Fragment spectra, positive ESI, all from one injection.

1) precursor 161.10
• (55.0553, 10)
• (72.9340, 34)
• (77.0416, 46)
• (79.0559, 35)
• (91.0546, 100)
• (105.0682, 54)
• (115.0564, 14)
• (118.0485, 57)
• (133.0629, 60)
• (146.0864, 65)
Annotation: Reads as inorganic or metal-containing ion. This scan alone may not settle the call. tR 739 s.

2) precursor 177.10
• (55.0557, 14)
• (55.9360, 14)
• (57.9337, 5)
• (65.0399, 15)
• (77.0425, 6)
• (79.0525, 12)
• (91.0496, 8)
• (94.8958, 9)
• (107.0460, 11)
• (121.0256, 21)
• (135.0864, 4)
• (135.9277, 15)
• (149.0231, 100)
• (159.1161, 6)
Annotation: Reads as inorganic or metal-containing ion. This scan alone may not settle the call. tR 740 s.

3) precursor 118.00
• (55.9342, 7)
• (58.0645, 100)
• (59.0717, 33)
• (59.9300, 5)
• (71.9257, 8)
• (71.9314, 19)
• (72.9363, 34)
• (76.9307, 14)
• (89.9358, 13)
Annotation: Reads as inorganic or metal-containing ion. This scan alone may not settle the call. tR 740 s.

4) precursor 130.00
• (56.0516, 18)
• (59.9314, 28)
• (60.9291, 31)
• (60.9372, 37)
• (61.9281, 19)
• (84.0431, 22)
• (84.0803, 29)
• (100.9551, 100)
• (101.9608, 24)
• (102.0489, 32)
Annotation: Reads as inorganic or metal-containing ion. tR 740 s.

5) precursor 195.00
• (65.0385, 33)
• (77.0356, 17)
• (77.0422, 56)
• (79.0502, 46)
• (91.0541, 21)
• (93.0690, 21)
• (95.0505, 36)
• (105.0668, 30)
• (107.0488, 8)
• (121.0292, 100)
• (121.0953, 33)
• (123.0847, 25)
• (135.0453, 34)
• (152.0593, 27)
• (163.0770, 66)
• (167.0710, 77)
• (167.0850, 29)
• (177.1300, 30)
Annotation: No annotation. tR 740 s.

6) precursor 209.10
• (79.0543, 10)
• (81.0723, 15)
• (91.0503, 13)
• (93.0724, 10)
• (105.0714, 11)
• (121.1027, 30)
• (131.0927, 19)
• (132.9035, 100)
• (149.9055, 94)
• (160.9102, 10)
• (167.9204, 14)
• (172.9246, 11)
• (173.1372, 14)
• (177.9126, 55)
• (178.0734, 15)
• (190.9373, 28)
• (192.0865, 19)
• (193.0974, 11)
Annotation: Reads as inorganic or metal-containing ion. This scan alone may not settle the call. tR 740 s.

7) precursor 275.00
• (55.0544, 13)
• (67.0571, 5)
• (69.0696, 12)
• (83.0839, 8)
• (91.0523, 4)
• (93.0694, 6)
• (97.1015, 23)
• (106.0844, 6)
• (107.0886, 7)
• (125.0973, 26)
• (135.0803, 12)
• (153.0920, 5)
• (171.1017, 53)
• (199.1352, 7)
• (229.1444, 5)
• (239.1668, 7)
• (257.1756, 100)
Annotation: Low-mass fragments fit 69.0696 C5H9+, 55.0544 C4H7+. tR 741 s.

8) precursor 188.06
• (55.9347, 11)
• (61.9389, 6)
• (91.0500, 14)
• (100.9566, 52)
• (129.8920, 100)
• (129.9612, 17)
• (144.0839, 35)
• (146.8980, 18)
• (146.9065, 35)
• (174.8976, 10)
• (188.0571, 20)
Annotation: Reads as inorganic or metal-containing ion. This scan alone may not settle the call. tR 741 s.

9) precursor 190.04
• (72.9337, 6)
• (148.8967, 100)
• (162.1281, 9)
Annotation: Reads as inorganic or metal-containing ion. This scan alone may not settle the call. tR 741 s.

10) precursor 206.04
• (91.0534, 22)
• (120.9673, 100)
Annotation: Reads as inorganic or metal-containing ion. tR 741 s.

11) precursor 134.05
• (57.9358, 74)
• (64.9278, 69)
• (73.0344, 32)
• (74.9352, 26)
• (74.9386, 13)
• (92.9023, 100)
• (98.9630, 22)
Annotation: Reads as inorganic or metal-containing ion. tR 741 s.

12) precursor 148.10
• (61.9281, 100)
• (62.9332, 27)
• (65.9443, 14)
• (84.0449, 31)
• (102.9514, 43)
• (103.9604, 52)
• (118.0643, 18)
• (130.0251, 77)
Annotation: Reads as inorganic or metal-containing ion. This scan alone may not settle the call. tR 742 s.

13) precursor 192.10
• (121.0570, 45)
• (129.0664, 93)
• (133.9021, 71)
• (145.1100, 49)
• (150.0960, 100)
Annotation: Reads as inorganic or metal-containing ion. This scan alone may not settle the call. tR 742 s.

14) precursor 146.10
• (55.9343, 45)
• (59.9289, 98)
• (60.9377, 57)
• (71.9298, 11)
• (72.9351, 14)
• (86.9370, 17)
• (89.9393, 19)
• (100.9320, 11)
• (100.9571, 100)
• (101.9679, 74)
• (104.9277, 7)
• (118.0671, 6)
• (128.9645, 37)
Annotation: Reads as inorganic or metal-containing ion. tR 742 s.

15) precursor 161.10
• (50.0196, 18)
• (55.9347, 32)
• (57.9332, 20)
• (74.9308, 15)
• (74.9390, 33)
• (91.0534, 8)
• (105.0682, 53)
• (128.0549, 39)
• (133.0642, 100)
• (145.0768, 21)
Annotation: Reads as inorganic or metal-containing ion. This scan alone may not settle the call. tR 742 s.

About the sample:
Organism or sample type: Mus musculus
Acquired on: ABI Sciex 5600 TripleTOF
Preparation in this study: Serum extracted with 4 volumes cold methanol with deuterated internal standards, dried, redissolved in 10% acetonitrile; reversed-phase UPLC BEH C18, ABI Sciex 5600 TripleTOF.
Genotype: wild type
Material: serum
Treatment: none (chow diet)
Run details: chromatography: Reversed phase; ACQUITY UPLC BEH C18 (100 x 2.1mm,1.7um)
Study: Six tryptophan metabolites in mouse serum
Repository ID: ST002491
